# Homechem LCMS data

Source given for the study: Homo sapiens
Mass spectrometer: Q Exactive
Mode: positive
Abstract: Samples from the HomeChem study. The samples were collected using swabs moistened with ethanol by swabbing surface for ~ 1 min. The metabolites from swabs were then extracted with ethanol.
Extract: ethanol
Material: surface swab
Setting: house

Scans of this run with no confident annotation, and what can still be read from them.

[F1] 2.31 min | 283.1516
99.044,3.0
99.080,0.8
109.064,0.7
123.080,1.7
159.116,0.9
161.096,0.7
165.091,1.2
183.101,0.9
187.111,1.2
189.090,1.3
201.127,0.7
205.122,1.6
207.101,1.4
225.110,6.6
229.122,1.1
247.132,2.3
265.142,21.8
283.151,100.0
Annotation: Ion C13H24NaO5+, likely [M+Na]+ of C13H24O5; structure open.
Peak assignments: 99.044 C5H7O2+ (loss of C8H17NaO3) | 123.080 C8H11O+ (loss of C5H13NaO4) | 159.116 C12H15+ (loss of CH9NaO5) | 165.091 C10H13O2+ (loss of C3H11NaO3) | 183.101 C10H15O3+ (loss of C3H9NaO2) | 187.111 C13H15O+ (loss of H9NaO4) | 205.122 C13H17O2+ (loss of H7NaO3) | 225.110 C10H18NaO4+ (loss of C3H6O) | 265.142 C13H22NaO4+ (loss of H2O) | 283.151 C13H24NaO5+ precursor

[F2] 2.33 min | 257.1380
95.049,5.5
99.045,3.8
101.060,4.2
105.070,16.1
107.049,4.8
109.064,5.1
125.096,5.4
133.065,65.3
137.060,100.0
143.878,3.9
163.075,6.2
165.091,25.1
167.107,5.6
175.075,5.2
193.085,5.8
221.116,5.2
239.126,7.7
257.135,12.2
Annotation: [M+H]+ of C13H20O5; best candidate, uncertain: 2-[4-(3-Hydroxypropyl)-2-methoxyphenoxy]-1,3-propanediol, COc1cc(CCCO)ccc1OC(CO)CO.
Peak assignments: 95.049 C6H7O+ (loss of C7H14O4) | 101.060 C5H9O2+ (loss of C8H12O3) | 105.070 C8H9+ (loss of C5H12O5) | 107.049 C7H7O+ (loss of C6H14O4) | 109.064 C7H9O+ (loss of C6H12O4) | 125.096 C8H13O+ (loss of C5H8O4) | 133.065 C9H9O+ (loss of C4H12O4) | 137.060 C8H9O2+ (loss of C5H12O3) | 163.075 C10H11O2+ (loss of C3H10O3) | 165.091 C10H13O2+ (loss of C3H8O3) | 167.107 C10H15O2+ (loss of C3H6O3) | 175.075 C11H11O2+ (loss of C2H10O3) | 193.085 C11H13O3+ (loss of C2H8O2) | 257.135 C13H21O5+ precursor
Structure candidates for C13H20O5 [M+H]+, most likely first: 2-[4-(3-Hydroxypropyl)-2-methoxyphenoxy]-1,3-propanediol, COc1cc(CCCO)ccc1OC(CO)CO 0.65 | none of these 0.35

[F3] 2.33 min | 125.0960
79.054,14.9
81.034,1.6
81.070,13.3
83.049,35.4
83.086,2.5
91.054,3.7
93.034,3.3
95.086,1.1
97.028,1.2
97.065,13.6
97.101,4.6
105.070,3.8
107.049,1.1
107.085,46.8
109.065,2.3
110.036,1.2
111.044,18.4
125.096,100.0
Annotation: Ion C8H13O+, likely [M+H]+ of C8H12O; structure open.
Peak assignments: 79.054 C6H7+ (loss of C2H6O) | 81.070 C6H9+ (loss of C2H4O) | 83.049 C5H7O+ (loss of C3H6) | 83.086 C6H11+ (loss of C2H2O) | 91.054 C7H7+ (loss of CH6O) | 97.065 C6H9O+ (loss of C2H4) | 97.101 C7H13+ (loss of CO) | 107.085 C8H11+ (loss of H2O) | 109.065 C7H9O+ (loss of CH4) | 125.096 C8H13O+ precursor
Structure candidates for C8H12O [M+H]+, most likely first: 2,4-dimethylcyclohex-2-en-1-one, CC1=CC(C)CCC1=O 0.03 | 3,4-dimethylcyclohex-2-en-1-one, CC1=CC(=O)CCC1C 0.03 | 1-(5-methylcyclopenten-1-yl)ethanone, CC(=O)C1=CCCC1C 0.03 | 2,3-Dimethyl-2-cyclohexen-1-one, CC1=C(C)C(=O)CCC1 0.03 | none of these 0.88

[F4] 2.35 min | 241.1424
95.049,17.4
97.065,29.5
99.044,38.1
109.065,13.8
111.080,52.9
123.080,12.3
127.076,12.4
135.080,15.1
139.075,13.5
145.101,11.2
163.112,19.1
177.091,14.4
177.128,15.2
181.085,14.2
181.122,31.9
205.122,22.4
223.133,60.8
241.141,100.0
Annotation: Neutral losses: H2O to 223.133, 2 H2O to 205.122, C2H4O2 to 181.122. Low-mass fragments fit 163.112 C11H15O+, 135.080 C9H11O+, 127.076 C7H11O2+, 123.080 C8H11O+, 111.080 C7H11O+, 109.065 C7H9O+, 99.044 C5H7O2+, 97.065 C6H9O+, 95.049 C6H7O+.

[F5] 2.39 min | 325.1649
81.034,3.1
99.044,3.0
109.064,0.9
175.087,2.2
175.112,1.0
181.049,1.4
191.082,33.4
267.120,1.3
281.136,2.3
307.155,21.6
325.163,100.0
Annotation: Reads as metal adduct ion.

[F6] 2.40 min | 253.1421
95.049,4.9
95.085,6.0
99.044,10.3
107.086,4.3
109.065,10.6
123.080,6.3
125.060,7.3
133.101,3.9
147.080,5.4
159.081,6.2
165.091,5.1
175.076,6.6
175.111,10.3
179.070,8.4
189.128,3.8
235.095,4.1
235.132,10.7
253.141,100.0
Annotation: Neutral losses: H2O to 235.132. Low-mass fragments fit 133.101 C10H13+, 125.060 C7H9O2+, 123.080 C8H11O+, 109.065 C7H9O+, 107.086 C8H11+, 99.044 C5H7O2+, 95.085 C7H11+, 95.049 C6H7O+.

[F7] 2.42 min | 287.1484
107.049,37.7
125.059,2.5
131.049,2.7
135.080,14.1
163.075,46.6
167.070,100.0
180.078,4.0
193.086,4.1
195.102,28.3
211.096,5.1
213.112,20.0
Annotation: [M+H]+ of C14H22O6; best candidate, uncertain: COc1cc(CCCO)cc(OC)c1OC(CO)CO. Class: Benzene and substituted derivatives.
Peak assignments: 107.049 C7H7O+ (loss of C7H16O5) | 135.080 C9H11O+ (loss of C5H12O5) | 167.070 C9H11O3+ (loss of C5H12O3) | 193.086 C11H13O3+ (loss of C3H10O3) | 195.102 C11H15O3+ (loss of C3H8O3) | 211.096 C11H15O4+ (loss of C3H8O2) | 213.112 C11H17O4+ (loss of C3H6O2)
Structure candidates for C14H22O6 [M+H]+, most likely first: COc1cc(CCCO)cc(OC)c1OC(CO)CO 0.68 | none of these 0.32

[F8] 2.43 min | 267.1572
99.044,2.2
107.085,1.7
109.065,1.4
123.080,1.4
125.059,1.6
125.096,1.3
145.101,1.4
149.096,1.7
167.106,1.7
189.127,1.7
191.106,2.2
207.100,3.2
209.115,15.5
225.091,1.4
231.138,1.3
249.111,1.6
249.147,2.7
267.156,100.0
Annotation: Tentative composition C13H24NaO4+. This scan alone may not settle the call.
Peak assignments: 99.044 C5H7O2+ (loss of C8H17NaO2) | 107.085 C8H11+ (loss of C5H13NaO4) | 109.065 C7H9O+ (loss of C6H15NaO3) | 123.080 C8H11O+ (loss of C5H13NaO3) | 125.059 C7H9O2+ (loss of C6H15NaO2) | 125.096 C8H13O+ (loss of C5H11NaO3) | 145.101 C11H13+ (loss of C2H11NaO4) | 149.096 C10H13O+ (loss of C3H11NaO3) | 167.106 C10H15O2+ (loss of C3H9NaO2) | 189.127 C13H17O+ (loss of H7NaO3) | 207.100 C10H16NaO3+ (loss of C3H8O) | 209.115 C10H18NaO3+ (loss of C3H6O) | 249.147 C13H22NaO3+ (loss of H2O) | 267.156 C13H24NaO4+ precursor
Structure candidates for C13H24O4 [M+Na]+, most likely first: 6-(1-hydroxybutyl)-2,2,6-trimethyloxane-3-carboxylic acid, CCCC(O)C1(C)CCC(C(=O)O)C(C)(C)O1 0.21 | CC(C)C(O)C1(C)CCC(C(=O)O)C(C)(C)O1 0.07 | none of these 0.72

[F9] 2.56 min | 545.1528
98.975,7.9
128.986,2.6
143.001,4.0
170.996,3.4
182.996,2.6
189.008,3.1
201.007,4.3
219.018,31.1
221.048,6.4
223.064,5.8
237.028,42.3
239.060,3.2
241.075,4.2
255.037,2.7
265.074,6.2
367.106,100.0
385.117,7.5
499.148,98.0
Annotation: Tentative formulas, best first: C25H29N4O6S2+ 0.15. Neutral losses: CH2O2 to 499.148.

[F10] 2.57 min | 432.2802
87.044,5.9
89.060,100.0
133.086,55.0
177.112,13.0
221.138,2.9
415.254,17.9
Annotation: [M+NH4]+ of C18H38O10, probably Nonaethylene glycol, OCCOCCOCCOCCOCCOCCOCCOCCOCCO.
Peak assignments: 87.044 C4H7O2+ | 89.060 C4H9O2+ | 133.086 C6H13O3+ | 177.112 C8H17O4+ | 415.254 C18H39O10+ (loss of NH3)
Structure candidates for C18H38O10 [M+NH4]+, most likely first: Nonaethylene glycol, OCCOCCOCCOCCOCCOCCOCCOCCOCCO 0.88 | none of these 0.12

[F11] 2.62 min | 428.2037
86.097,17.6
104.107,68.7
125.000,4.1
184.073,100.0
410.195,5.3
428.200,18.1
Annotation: Likely the lipid LPC 9:1;O2 (C17H34NO9P, [M+H]+).
Peak assignments: 86.097 C5H12N+ | 104.107 C5H14NO+ | 125.000 C2H6O4P+ | 184.073 C5H15NO4P+ | 410.195 C17H33NO8P+ (loss of H2O) | 428.200 C17H35NO9P+ precursor

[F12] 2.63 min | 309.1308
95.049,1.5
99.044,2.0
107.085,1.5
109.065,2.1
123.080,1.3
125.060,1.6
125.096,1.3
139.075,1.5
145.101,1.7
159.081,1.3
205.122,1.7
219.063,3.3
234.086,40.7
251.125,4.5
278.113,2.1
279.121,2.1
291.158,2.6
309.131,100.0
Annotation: [M+Na]+ of C14H22O6; best candidate, uncertain: COc1cc(CCCO)cc(OC)c1OC(CO)CO.
Peak assignments: 99.044 C5H7O2+ | 109.065 C7H9O+ | 125.060 C7H9O2+ (loss of C7H13NaO4) | 145.101 C11H13+ (loss of C3H9NaO6) | 205.122 C13H17O2+ (loss of CH5NaO4) | 219.063 C10H12NaO4+ (loss of C4H10O2) | 234.086 C11H15NaO4+• | 251.125 C12H20NaO4+ (loss of C2H2O2) | 279.121 C13H20NaO5+ (loss of CH2O) | 309.131 C14H22NaO6+ precursor
Structure candidates for C14H22O6 [M+Na]+, most likely first: COc1cc(CCCO)cc(OC)c1OC(CO)CO 0.51 | none of these 0.49

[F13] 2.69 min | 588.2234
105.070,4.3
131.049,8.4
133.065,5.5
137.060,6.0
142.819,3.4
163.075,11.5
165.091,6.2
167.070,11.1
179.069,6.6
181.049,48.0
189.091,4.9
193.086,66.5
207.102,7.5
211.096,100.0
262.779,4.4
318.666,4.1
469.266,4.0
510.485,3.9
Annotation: Tentative formulas, best first: C33H34NO9+ 0.45.

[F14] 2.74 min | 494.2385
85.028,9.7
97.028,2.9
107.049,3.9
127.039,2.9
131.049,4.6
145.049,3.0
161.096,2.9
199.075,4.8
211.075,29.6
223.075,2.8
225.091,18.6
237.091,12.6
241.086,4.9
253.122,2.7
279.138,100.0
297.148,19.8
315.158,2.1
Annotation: Ion C25H36NO9+, likely [M+NH4]+ of C25H32O9; structure open. Much of the strong signal is not assigned to this ion.

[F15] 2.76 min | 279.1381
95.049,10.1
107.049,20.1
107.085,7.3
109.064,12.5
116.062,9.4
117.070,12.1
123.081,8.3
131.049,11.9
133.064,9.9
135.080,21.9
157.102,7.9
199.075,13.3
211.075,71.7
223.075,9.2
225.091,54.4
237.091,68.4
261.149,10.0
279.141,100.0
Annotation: Tentative formulas, best first: C19H19O2+ 0.89. Under C19H19O2+: fragments: 237.091 C16H13O2+, 225.091 C15H13O2+, 223.075 C15H11O2+, 211.075 C14H11O2+, 199.075 C13H11O2+, 157.102 C12H13+, 135.080 C9H11O+, 133.064 C9H9O+, 131.049 C9H7O+, 123.081 C8H11O+, 117.070 C9H9+, 109.064 C7H9O+, 107.085 C8H11+, 107.049 C7H7O+, 95.049 C6H7O+. Neutral losses: C3H6 to 237.091, C4H8 to 223.075, C5H8 to 211.075.

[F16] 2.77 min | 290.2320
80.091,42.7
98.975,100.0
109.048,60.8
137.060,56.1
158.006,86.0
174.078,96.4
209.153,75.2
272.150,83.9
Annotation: Tentative composition C15H32NO4+. This scan alone may not settle the call.

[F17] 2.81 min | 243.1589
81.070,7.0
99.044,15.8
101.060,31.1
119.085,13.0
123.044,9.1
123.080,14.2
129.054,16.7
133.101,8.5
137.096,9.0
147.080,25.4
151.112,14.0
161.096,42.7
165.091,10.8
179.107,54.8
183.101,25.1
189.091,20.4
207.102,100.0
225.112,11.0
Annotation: Ion C13H23O4+, likely [M+H]+ of C13H22O4; structure open.
Peak assignments: 81.070 C6H9+ (loss of C7H14O4) | 99.044 C5H7O2+ (loss of C8H16O2) | 101.060 C5H9O2+ (loss of C8H14O2) | 119.085 C9H11+ (loss of C4H12O4) | 123.044 C7H7O2+ (loss of C6H16O2) | 123.080 C8H11O+ (loss of C5H12O3) | 129.054 C6H9O3+ (loss of C7H14O) | 133.101 C10H13+ (loss of C3H10O4) | 137.096 C9H13O+ (loss of C4H10O3) | 147.080 C10H11O+ (loss of C3H12O3) | 151.112 C10H15O+ (loss of C3H8O3) | 161.096 C11H13O+ (loss of C2H10O3) | 165.091 C10H13O2+ (loss of C3H10O2) | 179.107 C11H15O2+ (loss of C2H8O2) | 183.101 C10H15O3+ (loss of C3H8O)

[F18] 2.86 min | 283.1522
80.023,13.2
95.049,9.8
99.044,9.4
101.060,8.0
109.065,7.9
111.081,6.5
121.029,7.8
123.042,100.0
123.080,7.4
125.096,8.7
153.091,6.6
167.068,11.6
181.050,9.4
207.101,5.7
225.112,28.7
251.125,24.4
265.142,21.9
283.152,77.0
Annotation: Tentative formulas, best first: C13H24NaO5+ 0.31. Neutral losses: H2O to 265.142, CH4O to 251.125. Low-mass fragments fit 125.096 C8H13O+, 123.080 C8H11O+, 111.081 C7H11O+, 101.060 C5H9O2+, 99.044 C5H7O2+, 95.049 C6H7O+.

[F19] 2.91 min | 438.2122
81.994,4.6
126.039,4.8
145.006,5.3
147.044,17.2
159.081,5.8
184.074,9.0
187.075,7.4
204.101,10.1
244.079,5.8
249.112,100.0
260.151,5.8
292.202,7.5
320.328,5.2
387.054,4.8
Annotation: [M+NH4]+ of C22H28O8, probably Lyoniresinol, COc1cc(C2c3c(cc(OC)c(O)c3OC)CC(CO)C2CO)cc(OC)c1O.
Peak assignments: 147.044 C9H7O2+ | 159.081 C11H11O+ | 187.075 C12H11O2+ | 204.101 C12H14NO2+ | 249.112 C14H17O4+ (loss of C8H15NO4)
Structure candidates for C22H28O8 [M+NH4]+, most likely first: Lyoniresinol, COc1cc(C2c3c(cc(OC)c(O)c3OC)CC(CO)C2CO)cc(OC)c1O 0.76 | none of these 0.24

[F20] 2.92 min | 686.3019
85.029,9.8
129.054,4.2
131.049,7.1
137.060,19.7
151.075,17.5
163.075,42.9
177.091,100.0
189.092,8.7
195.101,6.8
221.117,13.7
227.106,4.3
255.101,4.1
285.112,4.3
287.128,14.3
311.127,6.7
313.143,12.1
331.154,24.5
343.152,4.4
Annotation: [M+NH4]+ of C32H44O15; a weak lead is COc1cc(C2Oc3c(OC)cc(CCCOC4OC(CO)C(O)C(O)C4O)cc3C2COC2OC(C)C(O)C(O)C2O)ccc1O or something close to it.
Peak assignments: 85.029 C4H5O2+ | 129.054 C6H9O3+ | 131.049 C9H7O+ | 137.060 C8H9O2+ | 151.075 C9H11O2+ | 163.075 C10H11O2+ | 177.091 C11H13O2+ | 189.092 C12H13O2+ | 195.101 C11H15O3+ | 221.117 C13H17O3+ | 227.106 C15H15O2+ | 255.101 C16H15O3+ | 285.112 C17H17O4+ | 287.128 C17H19O4+ | 311.127 C19H19O4+ | 313.143 C19H21O4+ | 331.154 C19H23O5+
Structure candidates for C32H44O15 [M+NH4]+, most likely first: COc1cc(C2Oc3c(OC)cc(CCCO)cc3C2COC2OC(COC3OC(C)C(O)C(O)C3O)C(O)C(O)C2O)ccc1O 0.18 | COc1cc(C2Oc3c(OC)cc(CCCOC4OC(CO)C(O)C(O)C4O)cc3C2COC2OC(C)C(O)C(O)C2O)ccc1O 0.14 | COc1cc(C2Oc3c(OC)cc(CCCO)cc3C2COC2OC(CO)C(O)C(O)C2O)ccc1OC1OC(C)C(O)C(O)C1O (in silico) 0.06 | none of these 0.62

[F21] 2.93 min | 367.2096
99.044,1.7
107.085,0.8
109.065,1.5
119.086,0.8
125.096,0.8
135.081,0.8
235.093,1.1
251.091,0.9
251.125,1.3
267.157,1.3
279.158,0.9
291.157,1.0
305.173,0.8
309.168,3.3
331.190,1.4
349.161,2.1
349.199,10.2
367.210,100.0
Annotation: Ion C18H32NaO6+, likely [M+Na]+ of C18H32O6; structure open.
Peak assignments: 99.044 C5H7O2+ | 107.085 C8H11+ | 109.065 C7H9O+ | 119.086 C9H11+ | 125.096 C8H13O+ | 135.081 C9H11O+ | 235.093 C11H16NaO4+ (loss of C7H16O2) | 251.125 C12H20NaO4+ (loss of C6H12O2) | 267.157 C13H24NaO4+ (loss of C5H8O2) | 279.158 C16H23O4+ (loss of C2H9NaO2) | 291.157 C15H24NaO4+ (loss of C3H8O2) | 305.173 C16H26NaO4+ (loss of C2H6O2) | 309.168 C15H26NaO5+ (loss of C3H6O) | 349.199 C18H30NaO5+ (loss of H2O) | 367.210 C18H32NaO6+ precursor

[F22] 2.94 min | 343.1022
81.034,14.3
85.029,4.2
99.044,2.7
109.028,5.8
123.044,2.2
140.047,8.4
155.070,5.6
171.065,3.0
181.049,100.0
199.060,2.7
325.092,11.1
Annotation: [M+H-H2O]+ of C15H20O10; a weak lead is COc1cc(C(=O)OCC2OC(O)C(O)C(O)C2O)cc(OC)c1O or something close to it. Class: Tannins.
Peak assignments: 81.034 C5H5O+ | 85.029 C4H5O2+ | 109.028 C6H5O2+ | 155.070 C8H11O3+ (loss of C7H8O6) | 181.049 C9H9O4+ (loss of C6H10O5) | 325.092 C15H17O8+ (loss of H2O)
Structure candidates for C15H20O10 [M+H-H2O]+, most likely first: COc1cc(C(=O)OCC2OC(O)C(O)C(O)C2O)cc(OC)c1O 0.59 | Benzoic acid + 1O, 2MeO, O-Hex, COc1cc(C(=O)OC2OC(CO)C(O)C(O)C2O)cc(OC)c1O 0.05 | none of these 0.36

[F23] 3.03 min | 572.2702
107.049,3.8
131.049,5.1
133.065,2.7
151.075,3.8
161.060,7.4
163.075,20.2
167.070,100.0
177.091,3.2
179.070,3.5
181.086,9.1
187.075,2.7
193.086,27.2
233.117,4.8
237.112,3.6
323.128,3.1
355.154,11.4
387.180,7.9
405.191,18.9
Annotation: [M+NH4]+ of C27H38O12; a weak lead is Ssioriside, COc1cc(CC(CO)C(COC2OCC(O)C(O)C2O)Cc2cc(OC)c(O)c(OC)c2)cc(OC)c1O or something close to it.
Peak assignments: 131.049 C9H7O+ | 161.060 C10H9O2+ | 163.075 C10H11O2+ | 167.070 C9H11O3+ | 181.086 C10H13O3+ | 193.086 C11H13O3+ | 233.117 C14H17O3+ | 405.191 C22H29O7+ (loss of C5H13NO5)
Structure candidates for C27H38O12 [M+NH4]+, most likely first: Ssioriside, COc1cc(CC(CO)C(COC2OCC(O)C(O)C2O)Cc2cc(OC)c(O)c(OC)c2)cc(OC)c1O 0.69 | none of these 0.31

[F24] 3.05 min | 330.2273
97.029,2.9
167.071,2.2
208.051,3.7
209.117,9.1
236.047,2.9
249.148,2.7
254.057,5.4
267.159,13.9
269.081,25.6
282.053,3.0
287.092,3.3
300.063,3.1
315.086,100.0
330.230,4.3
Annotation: Composition C17H32NO5+; not identified further. This scan alone may not settle the call. Much of the strong signal is not assigned to this ion.

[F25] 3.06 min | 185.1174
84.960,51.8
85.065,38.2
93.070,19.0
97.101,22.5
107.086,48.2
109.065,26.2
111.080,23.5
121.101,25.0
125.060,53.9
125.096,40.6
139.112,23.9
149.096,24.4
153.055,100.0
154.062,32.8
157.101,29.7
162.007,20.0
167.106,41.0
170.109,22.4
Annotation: Ion C10H17O3+, likely [M+H]+ of C10H16O3; structure open.
Peak assignments: 85.065 C5H9O+ (loss of C5H8O2) | 93.070 C7H9+ (loss of C3H8O3) | 97.101 C7H13+ (loss of C3H4O3) | 107.086 C8H11+ (loss of C2H6O3) | 109.065 C7H9O+ (loss of C3H8O2) | 111.080 C7H11O+ (loss of C3H6O2) | 121.101 C9H13+ (loss of CH2O2 + H2O) | 125.060 C7H9O2+ (loss of C3H8O) | 125.096 C8H13O+ (loss of C2H4O2) | 139.112 C9H15O+ (loss of CH2O2) | 149.096 C10H13O+ (loss of 2 H2O) | 167.106 C10H15O2+ (loss of H2O)
